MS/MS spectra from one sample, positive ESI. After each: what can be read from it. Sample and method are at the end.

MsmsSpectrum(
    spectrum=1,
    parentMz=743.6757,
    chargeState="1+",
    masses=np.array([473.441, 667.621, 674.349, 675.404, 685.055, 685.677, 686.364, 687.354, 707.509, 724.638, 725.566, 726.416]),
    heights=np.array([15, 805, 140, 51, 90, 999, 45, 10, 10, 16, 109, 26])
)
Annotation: Composition C49H88N2NaO+; not identified further. This scan alone may not settle the call. Much of the strong signal is not assigned to this ion. Retention time: 1996 s.

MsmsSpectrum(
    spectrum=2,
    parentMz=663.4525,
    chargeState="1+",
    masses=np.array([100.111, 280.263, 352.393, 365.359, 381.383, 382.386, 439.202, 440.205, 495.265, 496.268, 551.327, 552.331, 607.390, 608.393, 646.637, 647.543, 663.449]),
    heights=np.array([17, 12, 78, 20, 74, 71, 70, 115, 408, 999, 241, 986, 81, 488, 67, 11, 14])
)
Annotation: Composition C42H64O4P+; not identified further. Much of the strong signal is not assigned to this ion. Retention time: 1997 s.

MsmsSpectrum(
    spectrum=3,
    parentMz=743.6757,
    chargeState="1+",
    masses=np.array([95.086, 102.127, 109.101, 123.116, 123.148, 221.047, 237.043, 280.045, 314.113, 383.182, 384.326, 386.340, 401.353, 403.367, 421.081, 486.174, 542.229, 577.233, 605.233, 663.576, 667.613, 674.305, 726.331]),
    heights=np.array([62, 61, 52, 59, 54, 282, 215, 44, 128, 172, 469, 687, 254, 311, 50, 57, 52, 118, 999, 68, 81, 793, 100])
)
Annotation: Composition C49H88N2NaO+; not identified further. This scan alone may not settle the call. Retention time: 1996 s.

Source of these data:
Source given for the study: soil microbial community
MS platform: LTQ Orbitrap Velos Pro
Time: 10 min after wet-up
Treatment: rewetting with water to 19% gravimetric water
Material: arid grassland soil
Method: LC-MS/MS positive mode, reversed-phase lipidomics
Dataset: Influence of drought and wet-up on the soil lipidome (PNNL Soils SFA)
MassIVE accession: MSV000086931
